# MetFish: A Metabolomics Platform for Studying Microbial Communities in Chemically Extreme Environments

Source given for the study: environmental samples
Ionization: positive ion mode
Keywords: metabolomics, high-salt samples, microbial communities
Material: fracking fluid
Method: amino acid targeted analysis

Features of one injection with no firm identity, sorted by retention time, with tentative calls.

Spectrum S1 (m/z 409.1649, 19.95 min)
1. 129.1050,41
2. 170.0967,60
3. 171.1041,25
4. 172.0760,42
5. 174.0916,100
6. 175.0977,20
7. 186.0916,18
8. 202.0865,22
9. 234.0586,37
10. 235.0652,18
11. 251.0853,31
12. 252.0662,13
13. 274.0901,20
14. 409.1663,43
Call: No annotation.

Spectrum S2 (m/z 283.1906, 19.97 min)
1. 57.0708,16 (C4H9+)
2. 95.0862,15 (C7H11+)
3. 97.0654,38 (C6H9O+)
4. 109.1017,39 (C8H13+)
5. 111.0810,14 (C7H11O+)
6. 123.0809,19 (C8H11O+)
7. 137.0964,28 (C9H13O+)
8. 155.1069,15 (C9H15O2+)
9. 167.9940,100
10. 219.1747,27 (C15H23O+)
11. 229.1590,15 (C16H21O+)
12. 237.1850,13
13. 247.1696,41 (C16H23O2+)
14. 248.0566,33
Call: C16H27O4+; most likely C16H26O4 as [M+H]+. No structure assigned. Estimated probability 0.71.

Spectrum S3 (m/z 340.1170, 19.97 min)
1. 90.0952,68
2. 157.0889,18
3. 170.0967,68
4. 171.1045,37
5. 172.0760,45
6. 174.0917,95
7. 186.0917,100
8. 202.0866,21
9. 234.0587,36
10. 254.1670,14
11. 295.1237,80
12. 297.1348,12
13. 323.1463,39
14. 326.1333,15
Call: No annotation.
